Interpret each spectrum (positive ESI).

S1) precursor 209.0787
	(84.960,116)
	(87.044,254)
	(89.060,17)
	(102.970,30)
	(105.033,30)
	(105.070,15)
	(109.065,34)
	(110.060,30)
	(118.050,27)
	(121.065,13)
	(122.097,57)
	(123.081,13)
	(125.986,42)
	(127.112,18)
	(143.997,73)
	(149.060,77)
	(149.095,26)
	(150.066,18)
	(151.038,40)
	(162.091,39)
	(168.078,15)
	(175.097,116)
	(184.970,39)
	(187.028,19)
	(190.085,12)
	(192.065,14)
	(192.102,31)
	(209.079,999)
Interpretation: Ion formula C9H14NaO4+; adduct and structure open. Another ion of the same compound would help confirm this. RT = 0.9 min

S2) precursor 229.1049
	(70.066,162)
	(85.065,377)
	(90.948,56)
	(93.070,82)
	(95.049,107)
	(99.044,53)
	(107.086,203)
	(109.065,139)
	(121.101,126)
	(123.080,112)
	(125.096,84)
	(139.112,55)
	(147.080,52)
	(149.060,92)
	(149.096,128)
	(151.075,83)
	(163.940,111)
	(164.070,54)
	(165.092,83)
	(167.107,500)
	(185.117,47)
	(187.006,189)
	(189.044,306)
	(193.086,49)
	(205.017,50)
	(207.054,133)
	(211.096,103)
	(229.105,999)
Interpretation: Low-mass fragments fit 93.070 C7H9+, 70.066 C4H8N+. RT = 0.9 min

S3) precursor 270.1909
	(87.044,394) <C4H7O2+>
	(131.070,90) <C6H11O3+>
	(167.070,76)
	(169.050,87)
	(175.097,999) <C8H15O4+ loss of C3H13NO2>
	(176.100,100)
	(193.107,108) <C8H17O5+ loss of C3H11NO>
	(239.089,57)
	(253.105,61)
Interpretation: Tentative composition C11H28NO6+. (p = 0.65). RT = 0.9 min

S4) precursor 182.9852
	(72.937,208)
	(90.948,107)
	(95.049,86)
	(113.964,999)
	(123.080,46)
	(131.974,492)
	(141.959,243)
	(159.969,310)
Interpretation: Reads as inorganic or metal-containing ion. (p = 0.80). RT = 0.9 min

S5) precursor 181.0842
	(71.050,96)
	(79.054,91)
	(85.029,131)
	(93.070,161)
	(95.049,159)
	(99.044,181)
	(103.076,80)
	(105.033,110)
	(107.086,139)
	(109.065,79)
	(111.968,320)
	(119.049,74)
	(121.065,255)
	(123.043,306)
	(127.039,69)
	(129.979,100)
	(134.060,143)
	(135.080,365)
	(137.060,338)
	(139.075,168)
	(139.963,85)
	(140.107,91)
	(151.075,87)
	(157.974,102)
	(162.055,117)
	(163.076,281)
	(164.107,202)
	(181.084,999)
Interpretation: Low-mass fragments fit 107.086 C8H11+, 93.070 C7H9+, 85.029 C4H5O2+, 79.054 C6H7+, 71.050 C4H7O+. RT = 0.8 min

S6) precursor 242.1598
	(84.960,110)
	(87.044,798) <C4H7O2+>
	(95.049,59) <C6H7O+>
	(99.044,85) <C5H7O2+>
	(123.080,42) <C8H11O+>
	(131.070,47) <C6H11O3+>
	(143.094,63)
	(157.017,131)
	(175.027,114)
	(175.097,999) <C8H15O4+ loss of CH9NO2>
	(176.100,115)
	(193.107,95) <C8H17O5+ loss of CH7NO>
	(193.138,44)
	(207.066,57)
Interpretation: C9H24NO6+; most likely C9H20O6 as [M+NH4]+. No structure assigned. (p = 0.77). RT = 0.8 min

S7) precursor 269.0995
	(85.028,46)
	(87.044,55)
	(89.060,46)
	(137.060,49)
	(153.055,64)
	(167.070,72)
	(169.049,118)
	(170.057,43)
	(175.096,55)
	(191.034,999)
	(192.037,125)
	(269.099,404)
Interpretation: Tentative composition C11H18NaO6+. Another ion of the same compound would help confirm this. Much of the strong signal is not assigned to this ion. RT = 0.9 min

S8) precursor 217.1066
	(83.049,216) <C5H7O+>
	(85.029,576) <C4H5O2+>
	(89.060,135) <C4H9O2+>
	(93.070,148) <C7H9+>
	(95.049,268) <C6H7O+>
	(97.029,279) <C5H5O2+>
	(97.065,151) <C6H9O+>
	(99.044,536) <C5H7O2+>
	(101.060,218) <C5H9O2+>
	(109.065,189) <C7H9O+>
	(111.044,368) <C6H7O2+>
	(111.080,146) <C7H11O+>
	(129.055,130) <C6H9O3+ loss of C4H8O2>
	(135.080,178) <C9H11O+ loss of CH6O4>
	(139.075,260) <C8H11O2+ loss of C2H6O3>
	(141.055,175) <C7H9O3+ loss of C3H8O2>
	(153.091,172) <C9H13O2+ loss of CH2O2 + H2O>
	(155.070,999) <C8H11O3+ loss of C2H6O2>
	(158.060,139)
	(163.076,153) <C10H11O2+ loss of 3 H2O>
	(165.055,191) <C9H9O3+ loss of CH8O2>
	(173.081,503) <C8H13O4+ loss of C2H4O>
	(181.086,343) <C10H13O3+ loss of 2 H2O>
	(183.065,457) <C9H11O4+ loss of CH6O>
	(194.944,271)
	(199.097,272) <C10H15O4+ loss of H2O>
	(201.076,318) <C9H13O5+ loss of CH4>
	(217.106,983) <C10H17O5+ precursor>
Interpretation: Tentative composition C10H17O5+. (p = 0.69). RT = 0.9 min

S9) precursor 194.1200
	(58.066,137) <C3H8N+>
	(59.050,20) <C3H7O+>
	(69.070,23) <C5H9+>
	(87.044,56) <C4H7O2+>
	(89.060,471)
	(95.049,31) <C6H7O+ loss of C5H9NO>
	(107.049,20) <C7H7O+ loss of C4H9NO>
	(107.070,41)
	(107.086,26) <C8H11+ loss of C3H5NO2>
	(121.101,19) <C9H13+ loss of C2H3NO2>
	(131.036,20)
	(133.086,127)
	(135.044,428) <C8H7O2+ loss of C3H9N>
	(135.080,37) <C9H11O+ loss of C2H5NO>
	(136.048,37)
	(149.059,27) <C9H9O2+ loss of C2H7N>
	(149.096,33) <C10H13O+ loss of CH3NO>
	(151.096,21)
	(170.973,33)
	(176.107,24) <C11H14NO+ loss of H2O>
	(177.164,41)
	(194.118,999) <C11H16NO2+ precursor>
Interpretation: C11H16NO2+; most likely C11H15NO2 as [M+H]+. No structure assigned. (p = 0.86). RT = 0.9 min

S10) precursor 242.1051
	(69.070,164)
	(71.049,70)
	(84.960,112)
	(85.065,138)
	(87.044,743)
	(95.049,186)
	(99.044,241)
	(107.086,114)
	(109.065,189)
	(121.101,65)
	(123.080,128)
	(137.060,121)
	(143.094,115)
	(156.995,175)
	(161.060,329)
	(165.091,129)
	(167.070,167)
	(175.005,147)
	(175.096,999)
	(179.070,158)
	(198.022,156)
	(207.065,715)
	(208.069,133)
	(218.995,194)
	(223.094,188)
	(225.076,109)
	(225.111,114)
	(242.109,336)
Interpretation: Low-mass fragments fit 121.101 C9H13+, 107.086 C8H11+, 71.049 C4H7O+, 69.070 C5H9+. RT = 0.9 min

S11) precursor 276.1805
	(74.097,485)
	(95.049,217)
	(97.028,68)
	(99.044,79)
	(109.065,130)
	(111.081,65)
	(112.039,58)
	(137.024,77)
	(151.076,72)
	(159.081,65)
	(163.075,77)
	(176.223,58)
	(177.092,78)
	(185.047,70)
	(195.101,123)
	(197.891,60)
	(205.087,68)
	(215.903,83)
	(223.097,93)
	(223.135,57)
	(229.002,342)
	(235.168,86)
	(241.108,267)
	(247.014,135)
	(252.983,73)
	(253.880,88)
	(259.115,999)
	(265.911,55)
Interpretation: Tentative composition C13H26NO5+. This spectrum alone may not be enough to confirm it. RT = 0.9 min

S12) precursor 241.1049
	(69.070,30) <C5H9+>
	(72.937,16)
	(73.029,66) <C3H5O2+>
	(87.044,174) <C4H7O2+>
	(89.060,84) <C4H9O2+>
	(90.063,18)
	(95.049,45) <C6H7O+>
	(99.044,57) <C5H7O2+>
	(123.080,35) <C8H11O+>
	(133.086,38) <C6H13O3+>
	(144.081,20)
	(154.979,42)
	(156.995,39)
	(161.060,82)
	(162.092,45)
	(164.080,19)
	(167.070,67) <C9H11O3+ loss of CH7NaO2>
	(175.006,53)
	(175.097,157) <C8H15O4+ loss of C2H3NaO>
	(179.070,33)
	(195.123,66)
	(198.021,47)
	(205.122,16)
	(207.065,202)
	(218.995,55)
	(223.095,50) <C10H16NaO4+ loss of H2O>
	(224.093,16)
	(241.105,999) <C10H18NaO5+ precursor>
Interpretation: C10H18NaO5+; most likely C10H18O5 as [M+Na]+. No structure assigned. A better scan would help confirm this. (p = 0.83). RT = 0.9 min

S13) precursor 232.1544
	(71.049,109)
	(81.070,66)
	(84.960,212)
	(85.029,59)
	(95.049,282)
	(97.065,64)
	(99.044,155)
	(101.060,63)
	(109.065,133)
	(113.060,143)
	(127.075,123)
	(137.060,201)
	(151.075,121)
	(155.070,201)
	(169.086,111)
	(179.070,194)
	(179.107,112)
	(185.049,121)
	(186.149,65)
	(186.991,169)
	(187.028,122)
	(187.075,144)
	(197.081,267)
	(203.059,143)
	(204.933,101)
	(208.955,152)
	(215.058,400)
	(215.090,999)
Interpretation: C11H22NO4+; most likely C11H18O4 as [M+NH4]+. No structure assigned. Much of the strong signal is not assigned to this ion. RT = 0.8 min

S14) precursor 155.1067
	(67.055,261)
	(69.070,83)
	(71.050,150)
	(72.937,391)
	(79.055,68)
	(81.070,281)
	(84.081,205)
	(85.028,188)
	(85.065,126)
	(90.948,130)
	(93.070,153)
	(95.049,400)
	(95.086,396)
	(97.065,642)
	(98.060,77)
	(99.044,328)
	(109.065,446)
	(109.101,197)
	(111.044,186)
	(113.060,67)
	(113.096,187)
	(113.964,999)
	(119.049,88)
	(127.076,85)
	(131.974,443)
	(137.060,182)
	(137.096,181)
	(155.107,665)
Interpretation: Precursor loses CH2O2 to 109.101, C2H6O to 109.065, C4H8 to 99.044, C2H4O2 to 95.086. Low-mass fragments fit 109.101 C8H13+, 95.086 C7H11+, 93.070 C7H9+, 85.028 C4H5O2+, 84.081 C5H10N+, 81.070 C6H9+, 79.055 C6H7+, 71.050 C4H7O+, 69.070 C5H9+, 67.055 C5H7+. RT = 0.9 min

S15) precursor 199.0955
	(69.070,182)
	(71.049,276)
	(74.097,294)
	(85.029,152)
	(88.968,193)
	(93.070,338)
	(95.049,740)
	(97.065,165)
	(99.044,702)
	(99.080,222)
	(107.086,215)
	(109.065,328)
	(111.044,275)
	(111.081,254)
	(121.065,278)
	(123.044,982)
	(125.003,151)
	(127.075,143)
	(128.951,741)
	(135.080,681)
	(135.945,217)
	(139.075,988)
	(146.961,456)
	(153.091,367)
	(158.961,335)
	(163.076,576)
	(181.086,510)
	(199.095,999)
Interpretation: Precursor loses H2O to 181.086, 2 H2O to 163.076, C2H4O2 to 139.075, CH2O2 + H2O to 135.080. Low-mass fragments fit 107.086 C8H11+, 93.070 C7H9+, 85.029 C4H5O2+, 71.049 C4H7O+, 69.070 C5H9+. RT = 0.9 min

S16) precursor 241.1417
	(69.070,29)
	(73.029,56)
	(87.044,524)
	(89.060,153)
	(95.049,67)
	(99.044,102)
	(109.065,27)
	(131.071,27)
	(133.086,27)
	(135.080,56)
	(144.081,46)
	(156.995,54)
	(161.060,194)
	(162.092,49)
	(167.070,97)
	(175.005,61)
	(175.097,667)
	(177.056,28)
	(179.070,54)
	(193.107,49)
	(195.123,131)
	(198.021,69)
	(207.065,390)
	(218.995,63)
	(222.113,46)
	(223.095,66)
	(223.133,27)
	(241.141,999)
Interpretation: Low-mass fragments fit 144.081 C10H10N+, 89.060 C4H9O2+, 87.044 C4H7O2+, 73.029 C3H5O2+. RT = 0.9 min

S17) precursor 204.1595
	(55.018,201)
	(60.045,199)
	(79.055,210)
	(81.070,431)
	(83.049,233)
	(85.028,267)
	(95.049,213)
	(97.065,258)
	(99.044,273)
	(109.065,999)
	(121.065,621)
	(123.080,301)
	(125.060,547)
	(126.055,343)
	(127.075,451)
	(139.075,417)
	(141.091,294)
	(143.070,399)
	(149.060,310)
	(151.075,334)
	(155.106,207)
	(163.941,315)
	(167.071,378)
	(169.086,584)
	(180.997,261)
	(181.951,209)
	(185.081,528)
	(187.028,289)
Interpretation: Tentative composition C10H22NO3+. RT = 0.8 min

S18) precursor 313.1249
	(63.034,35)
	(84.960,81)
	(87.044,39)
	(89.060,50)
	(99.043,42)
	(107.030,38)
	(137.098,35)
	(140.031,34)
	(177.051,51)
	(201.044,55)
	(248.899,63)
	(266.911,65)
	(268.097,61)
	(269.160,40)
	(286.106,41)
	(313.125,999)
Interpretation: Tentative composition C13H22NaO7+. A better scan would help confirm this. RT = 1.0 min

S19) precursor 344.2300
	(87.044,65) <C4H7O2+>
	(89.060,999) <C4H9O2+>
	(90.063,63)
	(105.034,173) <C7H5O+>
	(133.086,617) <C6H13O3+>
	(134.089,70)
	(163.075,306) <C10H11O2+>
	(164.079,77)
	(177.113,135) <C8H17O4+>
	(327.201,309) <C14H31O8+ loss of NH3>
Interpretation: [M+NH4]+ of C14H30O8, probably heptaethylene glycol, OCCOCCOCCOCCOCCOCCOCCO. Likely class: Organooxygen compounds. (p = 0.88). RT = 0.9 min.
Candidates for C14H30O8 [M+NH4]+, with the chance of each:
  heptaethylene glycol, OCCOCCOCCOCCOCCOCCOCCO: 88%
  something else: 12%

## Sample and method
MS platform: Q Exactive
Run type: medium control
Extract: ethanol-water (9:1)
Method: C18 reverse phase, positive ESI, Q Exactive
